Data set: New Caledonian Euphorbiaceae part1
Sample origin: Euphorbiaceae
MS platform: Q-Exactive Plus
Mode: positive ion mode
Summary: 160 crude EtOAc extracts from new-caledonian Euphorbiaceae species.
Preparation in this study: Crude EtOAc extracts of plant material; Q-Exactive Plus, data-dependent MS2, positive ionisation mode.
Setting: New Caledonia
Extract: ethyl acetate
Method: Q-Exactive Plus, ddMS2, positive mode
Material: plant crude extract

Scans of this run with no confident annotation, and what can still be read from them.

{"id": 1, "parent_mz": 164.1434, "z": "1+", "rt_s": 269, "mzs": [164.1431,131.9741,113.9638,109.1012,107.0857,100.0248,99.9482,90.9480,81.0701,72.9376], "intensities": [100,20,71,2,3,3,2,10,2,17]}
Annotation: Likely inorganic or metal-containing ion. A better scan would help confirm this. (p = 0.78)

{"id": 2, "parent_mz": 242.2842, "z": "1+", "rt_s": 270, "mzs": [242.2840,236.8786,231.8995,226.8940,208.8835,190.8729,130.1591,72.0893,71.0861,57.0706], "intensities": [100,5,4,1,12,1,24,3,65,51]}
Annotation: By mass alone: 130.1591 C8H20N+, 71.0861 C5H11+, 57.0706 C4H9+.

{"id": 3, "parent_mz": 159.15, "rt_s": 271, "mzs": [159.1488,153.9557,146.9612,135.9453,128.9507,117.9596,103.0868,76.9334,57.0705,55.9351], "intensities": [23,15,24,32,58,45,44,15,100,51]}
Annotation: By mass alone: 103.0868 C4H11N2O+, 57.0705 C4H9+.

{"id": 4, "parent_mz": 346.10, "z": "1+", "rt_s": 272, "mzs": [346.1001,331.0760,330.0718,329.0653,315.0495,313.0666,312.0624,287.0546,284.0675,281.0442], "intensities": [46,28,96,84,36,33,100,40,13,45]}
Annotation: [M+H]+ of C18H16O7; probably Eupatilin, COc1ccc(-c2cc(=O)c3c(O)c(OC)c(O)cc3o2)cc1OC or a near isomer. The selected precursor is its M+1 isotope peak. (p = 0.71)

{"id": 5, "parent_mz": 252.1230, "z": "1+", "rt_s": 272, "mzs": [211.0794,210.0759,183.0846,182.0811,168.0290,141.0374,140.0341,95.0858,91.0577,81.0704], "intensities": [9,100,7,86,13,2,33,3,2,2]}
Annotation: By mass alone: 140.0341 C6H6NO3+. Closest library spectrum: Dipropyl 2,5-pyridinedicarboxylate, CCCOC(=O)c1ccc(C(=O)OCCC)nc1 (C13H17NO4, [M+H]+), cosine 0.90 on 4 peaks; too weak to name it.

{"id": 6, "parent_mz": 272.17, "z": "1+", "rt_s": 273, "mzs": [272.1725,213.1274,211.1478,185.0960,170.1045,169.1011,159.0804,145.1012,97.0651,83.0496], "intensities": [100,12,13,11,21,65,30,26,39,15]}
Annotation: By mass alone: 97.0651 C6H9O+, 83.0496 C5H7O+.

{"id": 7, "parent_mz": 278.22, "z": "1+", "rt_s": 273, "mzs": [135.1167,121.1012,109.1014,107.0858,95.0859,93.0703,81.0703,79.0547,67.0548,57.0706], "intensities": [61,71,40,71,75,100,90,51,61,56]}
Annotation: Ion formula probably C18H29O2+. The selected precursor is its M+1 isotope peak. (p = 0.87)

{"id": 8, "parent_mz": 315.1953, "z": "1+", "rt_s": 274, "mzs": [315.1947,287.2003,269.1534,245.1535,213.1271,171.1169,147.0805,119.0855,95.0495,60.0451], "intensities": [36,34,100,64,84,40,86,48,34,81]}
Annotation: By mass alone: 171.1169 C13H15+, 119.0855 C9H11+, 95.0495 C6H7O+.

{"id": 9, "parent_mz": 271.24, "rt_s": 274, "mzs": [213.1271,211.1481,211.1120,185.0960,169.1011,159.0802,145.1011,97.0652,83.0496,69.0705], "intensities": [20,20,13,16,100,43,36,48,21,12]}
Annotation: By mass alone: 145.1011 C11H13+, 97.0652 C6H9O+, 83.0496 C5H7O+, 69.0705 C5H9+.

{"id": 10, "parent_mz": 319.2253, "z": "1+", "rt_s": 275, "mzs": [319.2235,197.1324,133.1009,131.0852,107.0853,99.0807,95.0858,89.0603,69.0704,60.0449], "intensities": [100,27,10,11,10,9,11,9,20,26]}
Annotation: By mass alone: 131.0852 C10H11+, 107.0853 C8H11+, 99.0807 C6H11O+, 95.0858 C7H11+, 89.0603 C4H9O2+, 69.0704 C5H9+, 60.0449 C2H6NO+. Possible markers: 89.0603 (polyethylene glycol unit).

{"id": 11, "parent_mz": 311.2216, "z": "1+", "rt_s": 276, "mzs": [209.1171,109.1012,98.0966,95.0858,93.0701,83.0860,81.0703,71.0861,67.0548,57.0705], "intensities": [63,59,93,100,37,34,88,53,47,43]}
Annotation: By mass alone: 109.1012 C8H13+, 98.0966 C6H12N+, 95.0858 C7H11+, 93.0701 C7H9+, 83.0860 C6H11+, 81.0703 C6H9+, 71.0861 C5H11+, 67.0548 C5H7+, 57.0705 C4H9+.

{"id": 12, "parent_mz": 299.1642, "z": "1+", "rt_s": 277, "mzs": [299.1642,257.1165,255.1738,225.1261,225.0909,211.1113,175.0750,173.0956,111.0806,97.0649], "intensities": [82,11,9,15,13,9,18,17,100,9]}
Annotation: By mass alone: 111.0806 C7H11O+, 97.0649 C6H9O+.

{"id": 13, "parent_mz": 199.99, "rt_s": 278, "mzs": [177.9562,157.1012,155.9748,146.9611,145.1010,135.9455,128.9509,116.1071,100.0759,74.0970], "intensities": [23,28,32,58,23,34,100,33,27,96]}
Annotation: Probably not a sample metabolite as such: iron adduct ion, FeC4H13O3Cl+. (p = 0.94)

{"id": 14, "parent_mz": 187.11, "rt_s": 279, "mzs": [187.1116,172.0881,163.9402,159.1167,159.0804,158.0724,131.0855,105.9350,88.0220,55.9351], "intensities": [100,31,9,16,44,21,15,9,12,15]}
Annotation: By mass alone: 159.1167 C12H15+, 131.0855 C10H11+.

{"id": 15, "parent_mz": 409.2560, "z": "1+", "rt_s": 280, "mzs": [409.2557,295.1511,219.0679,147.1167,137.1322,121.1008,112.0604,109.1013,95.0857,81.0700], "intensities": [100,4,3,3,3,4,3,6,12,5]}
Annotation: By mass alone: 147.1167 C11H15+, 137.1322 C10H17+, 109.1013 C8H13+, 95.0857 C7H11+, 81.0700 C6H9+.

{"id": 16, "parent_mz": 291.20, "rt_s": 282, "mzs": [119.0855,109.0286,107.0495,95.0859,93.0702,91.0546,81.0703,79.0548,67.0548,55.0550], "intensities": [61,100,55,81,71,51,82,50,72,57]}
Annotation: By mass alone: 91.0546 C7H7+, 81.0703 C6H9+, 79.0548 C6H7+, 67.0548 C5H7+. Possible markers: 91.0546 (benzyl or tropylium).

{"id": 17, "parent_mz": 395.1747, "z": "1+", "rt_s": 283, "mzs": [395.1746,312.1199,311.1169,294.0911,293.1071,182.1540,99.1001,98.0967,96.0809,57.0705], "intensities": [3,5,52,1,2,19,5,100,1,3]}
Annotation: By mass alone: 98.0967 C6H12N+.

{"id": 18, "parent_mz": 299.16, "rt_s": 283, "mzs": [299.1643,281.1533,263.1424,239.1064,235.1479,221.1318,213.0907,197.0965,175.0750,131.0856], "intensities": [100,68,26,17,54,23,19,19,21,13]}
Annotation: By mass alone: 131.0856 C10H11+.

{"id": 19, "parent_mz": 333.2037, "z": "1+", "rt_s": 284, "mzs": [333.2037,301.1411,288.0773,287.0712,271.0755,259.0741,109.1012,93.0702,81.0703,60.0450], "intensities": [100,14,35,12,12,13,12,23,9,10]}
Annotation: By mass alone: 109.1012 C8H13+, 93.0702 C7H9+, 81.0703 C6H9+, 60.0450 C2H6NO+.

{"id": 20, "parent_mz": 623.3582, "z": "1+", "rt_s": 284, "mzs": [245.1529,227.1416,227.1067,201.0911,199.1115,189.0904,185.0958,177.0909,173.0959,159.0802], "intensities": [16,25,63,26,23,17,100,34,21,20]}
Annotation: No annotation.

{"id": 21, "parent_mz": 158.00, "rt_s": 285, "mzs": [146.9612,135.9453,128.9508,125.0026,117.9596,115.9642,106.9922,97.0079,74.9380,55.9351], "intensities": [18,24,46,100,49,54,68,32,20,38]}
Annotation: Likely inorganic or metal-containing ion. A better scan would help confirm this. (p = 0.78)

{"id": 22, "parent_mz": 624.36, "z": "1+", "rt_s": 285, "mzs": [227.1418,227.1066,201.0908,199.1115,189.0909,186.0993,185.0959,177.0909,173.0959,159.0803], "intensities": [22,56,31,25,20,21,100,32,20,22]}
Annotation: Unassigned.

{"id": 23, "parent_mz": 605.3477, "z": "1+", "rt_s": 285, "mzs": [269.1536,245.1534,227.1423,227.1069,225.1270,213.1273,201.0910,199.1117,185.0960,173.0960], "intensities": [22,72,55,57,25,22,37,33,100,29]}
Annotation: No annotation.

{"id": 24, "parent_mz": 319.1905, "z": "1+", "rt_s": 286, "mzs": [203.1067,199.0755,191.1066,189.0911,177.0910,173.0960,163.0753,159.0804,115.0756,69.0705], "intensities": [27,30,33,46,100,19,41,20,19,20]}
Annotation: By mass alone: 115.0756 C6H11O2+, 69.0705 C5H9+.

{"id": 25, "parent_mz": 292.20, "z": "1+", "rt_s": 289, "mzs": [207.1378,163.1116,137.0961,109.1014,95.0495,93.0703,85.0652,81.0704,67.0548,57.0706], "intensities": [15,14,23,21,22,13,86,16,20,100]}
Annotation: By mass alone: 137.0961 C9H13O+, 109.1014 C8H13+, 95.0495 C6H7O+, 93.0703 C7H9+, 85.0652 C5H9O+, 81.0704 C6H9+, 67.0548 C5H7+, 57.0706 C4H9+.

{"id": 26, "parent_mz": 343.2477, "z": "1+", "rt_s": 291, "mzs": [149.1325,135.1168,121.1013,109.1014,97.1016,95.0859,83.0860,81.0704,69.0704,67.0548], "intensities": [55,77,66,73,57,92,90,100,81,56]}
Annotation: By mass alone: 149.1325 C11H17+, 135.1168 C10H15+, 109.1014 C8H13+, 97.1016 C7H13+, 95.0859 C7H11+, 83.0860 C6H11+, 81.0704 C6H9+, 69.0704 C5H9+, 67.0548 C5H7+.

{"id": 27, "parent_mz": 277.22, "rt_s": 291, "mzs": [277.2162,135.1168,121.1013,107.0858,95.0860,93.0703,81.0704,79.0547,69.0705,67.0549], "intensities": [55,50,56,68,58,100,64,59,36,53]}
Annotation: By mass alone: 69.0705 C5H9+, 67.0549 C5H7+.

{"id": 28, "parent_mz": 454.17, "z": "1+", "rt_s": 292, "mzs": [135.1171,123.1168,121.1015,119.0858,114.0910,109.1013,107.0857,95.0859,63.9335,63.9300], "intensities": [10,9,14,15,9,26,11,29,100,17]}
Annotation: By mass alone: 135.1171 C10H15+, 123.1168 C9H15+, 119.0858 C9H11+, 109.1013 C8H13+, 107.0857 C8H11+, 95.0859 C7H11+.

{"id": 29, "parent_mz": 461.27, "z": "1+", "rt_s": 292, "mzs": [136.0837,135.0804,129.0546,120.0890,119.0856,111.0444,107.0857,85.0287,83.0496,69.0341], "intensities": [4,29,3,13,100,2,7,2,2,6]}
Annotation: By mass alone: 135.0804 C9H11O+, 119.0856 C9H11+, 107.0857 C8H11+, 69.0341 C4H5O+.

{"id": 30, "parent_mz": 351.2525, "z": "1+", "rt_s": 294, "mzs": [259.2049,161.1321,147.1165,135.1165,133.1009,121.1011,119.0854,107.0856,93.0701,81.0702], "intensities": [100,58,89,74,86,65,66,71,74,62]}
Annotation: By mass alone: 161.1321 C12H17+, 147.1165 C11H15+, 135.1165 C10H15+, 119.0854 C9H11+, 107.0856 C8H11+, 93.0701 C7H9+, 81.0702 C6H9+.

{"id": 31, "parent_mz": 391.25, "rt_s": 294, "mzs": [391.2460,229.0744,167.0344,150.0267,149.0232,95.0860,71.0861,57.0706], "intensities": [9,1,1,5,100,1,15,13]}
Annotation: By mass alone: 71.0861 C5H11+, 57.0706 C4H9+.

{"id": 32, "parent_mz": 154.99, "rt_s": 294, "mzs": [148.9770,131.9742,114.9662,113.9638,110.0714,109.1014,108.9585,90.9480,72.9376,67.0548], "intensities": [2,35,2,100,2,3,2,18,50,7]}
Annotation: Likely inorganic or metal-containing ion. (p = 0.80)

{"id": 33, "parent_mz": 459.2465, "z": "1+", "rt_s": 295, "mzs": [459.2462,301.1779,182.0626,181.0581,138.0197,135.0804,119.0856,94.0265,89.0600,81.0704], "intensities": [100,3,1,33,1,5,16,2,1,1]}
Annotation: By mass alone: 135.0804 C9H11O+, 119.0856 C9H11+.

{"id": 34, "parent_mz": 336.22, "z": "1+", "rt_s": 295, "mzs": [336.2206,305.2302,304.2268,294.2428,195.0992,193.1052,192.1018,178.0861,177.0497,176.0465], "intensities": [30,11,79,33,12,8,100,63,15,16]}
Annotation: Unknown.
